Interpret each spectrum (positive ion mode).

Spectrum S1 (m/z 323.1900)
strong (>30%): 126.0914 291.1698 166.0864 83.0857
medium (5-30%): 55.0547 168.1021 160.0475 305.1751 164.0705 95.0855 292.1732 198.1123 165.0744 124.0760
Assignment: Low-mass fragments fit 124.0760 C7H10NO+, 95.0855 C7H11+, 83.0857 C6H11+, 55.0547 C4H7+. RT 181 s.

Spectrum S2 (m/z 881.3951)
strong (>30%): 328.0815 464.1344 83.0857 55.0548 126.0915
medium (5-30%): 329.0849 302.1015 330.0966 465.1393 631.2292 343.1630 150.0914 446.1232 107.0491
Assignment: Low-mass fragments fit 126.0915 C7H12NO+, 83.0857 C6H11+, 55.0548 C4H7+. RT 199 s.

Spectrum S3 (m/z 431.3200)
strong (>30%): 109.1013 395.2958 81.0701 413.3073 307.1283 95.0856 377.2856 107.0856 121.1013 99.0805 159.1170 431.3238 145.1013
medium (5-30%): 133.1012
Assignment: Low-mass fragments fit 159.1170 C12H15+, 145.1013 C11H13+, 133.1012 C10H13+, 109.1013 C8H13+, 107.0856 C8H11+, 95.0856 C7H11+, 81.0701 C6H9+. Ranked ion formulas (unconfirmed): C24H47O4S+, score 0.14. RT 192 s.

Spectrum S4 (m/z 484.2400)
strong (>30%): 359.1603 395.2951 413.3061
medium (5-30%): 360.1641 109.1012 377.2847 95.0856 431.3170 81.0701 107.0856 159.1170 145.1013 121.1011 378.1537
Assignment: Low-mass fragments fit 159.1170 C12H15+, 145.1013 C11H13+, 109.1012 C8H13+, 107.0856 C8H11+, 95.0856 C7H11+, 81.0701 C6H9+. RT 189 s.

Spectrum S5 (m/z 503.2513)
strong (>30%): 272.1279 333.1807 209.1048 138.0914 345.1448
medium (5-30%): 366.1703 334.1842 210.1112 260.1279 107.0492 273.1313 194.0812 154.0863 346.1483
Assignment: Ranked ion formulas (unconfirmed): C23H40N2O8P+, score 0.26. RT 190 s.

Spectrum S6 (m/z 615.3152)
strong (>30%): 202.0838 [C10H13NNaO2+] 615.3153 [C33H44N4NaO6+ (precursor)] 190.0838 [C9H13NNaO2+] 148.0733 [C7H11NNaO+]
medium (5-30%): 366.1544 313.1516 325.1519 490.2313 315.1670 365.1473 491.2374 [C28H36NaO6+] 146.0576 [C7H9NNaO+] 189.0759 281.1625
Assignment: [M+Na]+ of C33H44N4O6; best candidate, uncertain: Urobilinogen, CCC1=C(C)C(Cc2[nH]c(Cc3[nH]c(CC4NC(=O)C(C)=C4CC)c(C)c3CCC(=O)O)c(CCC(=O)O)c2C)NC1=O. Class: Tetrapyrroles and derivatives. Estimated probability 0.64. RT 194 s.
Ranked candidates for C33H44N4O6 [M+Na]+: Urobilinogen, CCC1=C(C)C(Cc2[nH]c(Cc3[nH]c(CC4NC(=O)C(C)=C4CC)c(C)c3CCC(=O)O)c(CCC(=O)O)c2C)NC1=O: 0.64; CCC1=C(C)C(Cc2[nH]c(Cc3[nH]c(CC4NC(=O)C(CC)=C4C)c(C)c3CCC(=O)O)c(CCC(=O)O)c2C)NC1=O: 0.04; other: 0.32

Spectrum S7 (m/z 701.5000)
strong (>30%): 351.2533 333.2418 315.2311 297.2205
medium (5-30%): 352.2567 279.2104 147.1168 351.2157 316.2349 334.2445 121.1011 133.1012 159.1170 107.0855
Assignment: Possibly a dimer of the ion at 351.2533. Low-mass fragments fit 159.1170 C12H15+, 147.1168 C11H15+, 133.1012 C10H13+, 107.0855 C8H11+. RT 204 s.

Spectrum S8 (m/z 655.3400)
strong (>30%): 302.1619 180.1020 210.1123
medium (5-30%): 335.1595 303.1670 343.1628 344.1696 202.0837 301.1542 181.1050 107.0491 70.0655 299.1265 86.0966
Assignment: Low-mass fragments fit 86.0966 C5H12N+, 70.0655 C4H8N+. RT 188 s.

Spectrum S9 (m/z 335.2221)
strong (>30%): 210.1125 285.1230 147.1169 [C11H15+] 302.1619 207.1132 257.1286 303.1313 271.2053 [C19H27O+ (loss of CH2O2 + H2O)] 109.1013 [C8H13+] 253.1953 [C19H25+ (loss of CH6O4)] 289.2154 [C19H29O2+ (loss of CH2O2)] 95.0856 [C7H11+]
medium (5-30%): 133.1012 [C10H13+] 145.1012 [C11H13+]
Assignment: C20H31O4+; most likely C20H30O4 as [M+H]+. No structure assigned. Estimated probability 0.74. RT 184 s.

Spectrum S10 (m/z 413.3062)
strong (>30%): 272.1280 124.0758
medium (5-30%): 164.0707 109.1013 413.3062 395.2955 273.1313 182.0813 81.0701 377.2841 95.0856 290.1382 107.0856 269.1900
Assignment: Tentative composition C27H41O3+. A better scan would help confirm this. Much of the strong signal is not assigned to this ion. RT 192 s.

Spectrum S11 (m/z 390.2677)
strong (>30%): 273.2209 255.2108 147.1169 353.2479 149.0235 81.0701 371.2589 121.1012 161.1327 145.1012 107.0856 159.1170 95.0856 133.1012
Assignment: Low-mass fragments fit 161.1327 C12H17+, 159.1170 C12H15+, 147.1169 C11H15+, 145.1012 C11H13+, 133.1012 C10H13+, 107.0856 C8H11+, 95.0856 C7H11+, 81.0701 C6H9+. Ranked ion formulas (unconfirmed): C20H40NO4S+, score 0.23. RT 180 s.

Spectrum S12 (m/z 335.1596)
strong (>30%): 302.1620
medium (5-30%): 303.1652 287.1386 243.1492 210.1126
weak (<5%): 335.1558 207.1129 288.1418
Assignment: Tentative composition C17H23N2O5+. A better scan would help confirm this. RT 186 s.

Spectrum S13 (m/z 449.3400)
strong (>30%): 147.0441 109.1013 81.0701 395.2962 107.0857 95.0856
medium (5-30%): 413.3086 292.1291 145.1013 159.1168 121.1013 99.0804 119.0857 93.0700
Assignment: Ranked ion formulas (unconfirmed): C31H45O2+, score 0.55. Assuming C31H45O2+: fragment formulas: 395.2962 C27H39O2+, 159.1168 C12H15+, 147.0441 C9H7O2+, 145.1013 C11H13+, 119.0857 C9H11+, 109.1013 C8H13+, 107.0857 C8H11+, 99.0804 C6H11O+, 95.0856 C7H11+, 93.0700 C7H9+, 81.0701 C6H9+. RT 182 s.

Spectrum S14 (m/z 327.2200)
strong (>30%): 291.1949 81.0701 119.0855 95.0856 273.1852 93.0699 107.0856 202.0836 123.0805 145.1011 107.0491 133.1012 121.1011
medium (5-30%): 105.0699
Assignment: Low-mass fragments fit 133.1012 C10H13+, 119.0855 C9H11+, 107.0856 C8H11+, 105.0699 C8H9+, 95.0856 C7H11+, 93.0699 C7H9+, 81.0701 C6H9+. RT 189 s.

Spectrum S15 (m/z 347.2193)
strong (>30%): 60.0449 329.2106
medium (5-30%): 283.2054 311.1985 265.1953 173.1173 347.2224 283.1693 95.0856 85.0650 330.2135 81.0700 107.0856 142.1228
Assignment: C21H31O4+; most likely C21H30O4 as [M+H]+. No structure assigned. RT 190 s.

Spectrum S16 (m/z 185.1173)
strong (>30%): 69.0702 [C5H9+] 121.1012 93.0700 [C7H9+ (loss of C3H8O3)] 81.0701 [C6H9+] 97.1012 [C7H13+ (loss of C3H4O3)] 139.1118 [C9H15O+ (loss of CH2O2)] 95.0856 [C7H11+ (loss of C3H6O3)] 97.0649 [C6H9O+ (loss of C4H8O2)] 55.0548 [C4H7+]
medium (5-30%): 79.0545 [C6H7+] 67.0546 [C5H7+] 83.0493 [C5H7O+] 111.1169 [C8H15+ (loss of C2H2O3)] 107.0856 [C8H11+ (loss of C2H6O3)]
Assignment: C10H17O3+; most likely C10H16O3 as [M+H]+. No structure assigned. Estimated probability 0.80. RT 190 s.
Ranked candidates: Sebacic acid, O=C(O)CCCCCCCCC(=O)O as [M+H-H2O]+: 0.18; oxacycloundecane-2,11-dione, O=C1CCCCCCCCC(=O)O1 as [M+H]+: 0.03; other: 0.79

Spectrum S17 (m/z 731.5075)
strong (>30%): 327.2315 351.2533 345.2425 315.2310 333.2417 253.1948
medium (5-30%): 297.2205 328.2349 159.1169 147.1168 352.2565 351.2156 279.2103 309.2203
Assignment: Low-mass fragments fit 159.1169 C12H15+, 147.1168 C11H15+. RT 206 s.

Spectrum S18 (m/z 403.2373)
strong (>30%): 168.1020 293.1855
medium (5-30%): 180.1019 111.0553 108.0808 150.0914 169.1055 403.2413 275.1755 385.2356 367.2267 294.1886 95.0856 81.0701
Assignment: Low-mass fragments fit 111.0553 C5H7N2O+, 108.0808 C7H10N+, 95.0856 C7H11+, 81.0701 C6H9+. RT 189 s.

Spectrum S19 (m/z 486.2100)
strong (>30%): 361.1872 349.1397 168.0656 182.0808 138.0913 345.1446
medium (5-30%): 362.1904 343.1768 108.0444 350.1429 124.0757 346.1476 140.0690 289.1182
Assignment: No confident match or formula. RT 181 s.

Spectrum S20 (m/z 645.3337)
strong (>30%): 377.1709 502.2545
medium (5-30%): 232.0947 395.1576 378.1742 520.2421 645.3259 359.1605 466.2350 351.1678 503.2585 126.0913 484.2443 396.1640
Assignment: Not annotated. RT 190 s.

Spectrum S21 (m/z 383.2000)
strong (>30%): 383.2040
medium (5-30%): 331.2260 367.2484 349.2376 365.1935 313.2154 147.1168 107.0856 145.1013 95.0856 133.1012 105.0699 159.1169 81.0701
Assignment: Low-mass fragments fit 159.1169 C12H15+, 147.1168 C11H15+, 145.1013 C11H13+, 133.1012 C10H13+, 107.0856 C8H11+, 105.0699 C8H9+, 95.0856 C7H11+, 81.0701 C6H9+. RT 180 s.

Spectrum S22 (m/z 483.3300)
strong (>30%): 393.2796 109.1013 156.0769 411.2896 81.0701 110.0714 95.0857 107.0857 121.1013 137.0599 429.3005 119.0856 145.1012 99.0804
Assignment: Mass differences fit 3 H2O to 429.3005. Low-mass fragments fit 145.1012 C11H13+, 119.0856 C9H11+, 109.1013 C8H13+, 107.0857 C8H11+, 95.0857 C7H11+, 81.0701 C6H9+. RT 185 s.

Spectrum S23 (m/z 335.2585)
strong (>30%): 281.2259 [C21H29+ (loss of 3 H2O)] 299.2365 [C21H31O+ (loss of 2 H2O)] 164.0706 147.1168 [C11H15+] 317.2474 [C21H33O2+ (loss of H2O)] 95.0855 [C7H11+] 121.1012 135.1167 [C10H15+] 161.1325 [C12H17+] 187.1482 [C14H19+] 133.1012 [C10H13+] 107.0856 [C8H11+] 81.0701 [C6H9+] 145.1012 [C11H13+]
Assignment: Tentatively 11-Keto-pregnanediol, CC(O)C1CCC2C3CCC4CC(O)CCC4(C)C3C(=O)CC12C or a related isomer (C21H34O3, [M+H]+). Class: Steroids and steroid derivatives. Estimated probability 0.63. RT 209 s.
Ranked candidates for C21H34O3 [M+H]+: 11-Keto-pregnanediol, CC(O)C1CCC2C3CCC4CC(O)CCC4(C)C3C(=O)CC12C: 0.11; other: 0.89

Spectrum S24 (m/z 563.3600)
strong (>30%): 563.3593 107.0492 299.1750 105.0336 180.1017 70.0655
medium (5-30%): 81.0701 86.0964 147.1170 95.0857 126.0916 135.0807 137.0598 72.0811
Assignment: Low-mass fragments fit 147.1170 C11H15+, 135.0807 C9H11O+, 126.0916 C7H12NO+, 95.0857 C7H11+, 86.0964 C5H12N+, 81.0701 C6H9+, 72.0811 C4H10N+, 70.0655 C4H8N+. Often a marker: 86.0964 (leucine or isoleucine immonium), 70.0655 (proline immonium); isomers are possible. RT 193 s.

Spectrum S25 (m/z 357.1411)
strong (>30%): 339.2324 325.1158 [C16H18N2NaO4+ (loss of CH4O)] 153.0911 [C9H13O2+] 275.1634 229.1589 [C16H21O+] 238.1814 357.1399 [C17H22N2NaO5+ (precursor)]
medium (5-30%): 293.1382 [C16H21O5+ (loss of CHN2Na)] 133.0649 [C9H9O+] 81.0701 [C6H9+] 171.1165 [C13H15+] 95.0857 [C7H11+] 340.2357 281.1258 [C15H18N2NaO2+ (loss of C2H4O3)]
Assignment: C17H22N2NaO5+; most likely C17H22N2O5 as [M+Na]+. No structure assigned. This ion alone may not settle the call. Estimated probability 0.80. RT 182 s.

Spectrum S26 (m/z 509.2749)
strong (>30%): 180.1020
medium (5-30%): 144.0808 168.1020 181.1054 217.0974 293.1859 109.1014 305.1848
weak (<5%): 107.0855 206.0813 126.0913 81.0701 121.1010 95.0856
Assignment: Low-mass fragments fit 144.0808 C10H10N+, 109.1014 C8H13+. RT 199 s.

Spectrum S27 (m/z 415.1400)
strong (>30%): 147.0441 [C9H7O2+] 107.0492 [C7H7O+] 159.0442 [C10H7O2+] 309.0939 253.0859 [C16H13O3+] 121.0285 [C7H5O2+]
medium (5-30%): 109.1012 [C8H13+] 81.0701 [C6H9+] 415.1346 [C22H23O8+ (precursor)] 225.0916 [C15H13O2+] 95.0856 [C7H11+] 107.0855 [C8H11+] 159.1169 [C12H15+] 145.1012 [C11H13+]
Assignment: Tentative composition C22H23O8+. A better scan would help confirm this. Estimated probability 0.87. RT 181 s.
Ranked candidates: COc1cc(C=C(C=O)C(C=O)=Cc2cc(OC)c(O)c(OC)c2)cc(OC)c1O as [M+H]+: 0.15; C=C(C(=O)c1cc(OC)c(O)c(OC)c1)C(CO)C(=O)c1cc(OC)c(O)c(OC)c1 as [M+H-H2O]+: 0.06; COc1cc(C2OC(=O)C3C(c4cc(OC)c(O)c(OC)c4)OCC23)cc(OC)c1O as [M+H-H2O]+ (in silico): 0.03; other: 0.76

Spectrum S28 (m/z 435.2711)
strong (>30%): 204.0634 399.2514 [C25H35O4+ (loss of 2 H2O)] 381.2408 [C25H33O3+ (loss of 3 H2O)] 417.2638 [C25H37O5+ (loss of H2O)] 107.0856 [C8H11+] 175.1118 [C12H15O+] 81.0701 [C6H9+] 95.0856 [C7H11+] 145.1013 [C11H13+] 221.1538 [C14H21O2+] 159.1169 [C12H15+] 133.1013 [C10H13+] 363.2319 [C25H31O2+ (loss of H8O4)] 121.1013
Assignment: Tentative composition C25H39O6+. This ion alone may not settle the call. Estimated probability 0.81. RT 193 s.

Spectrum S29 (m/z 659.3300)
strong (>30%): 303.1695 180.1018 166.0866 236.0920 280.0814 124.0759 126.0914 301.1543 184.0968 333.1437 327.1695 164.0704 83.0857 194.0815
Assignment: Low-mass fragments fit 124.0759 C7H10NO+, 83.0857 C6H11+. RT 202 s.

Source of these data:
Organism: Rattus norvegicus
Instrument: Q Exactive
Material: feces
Title: ONR RatStudy
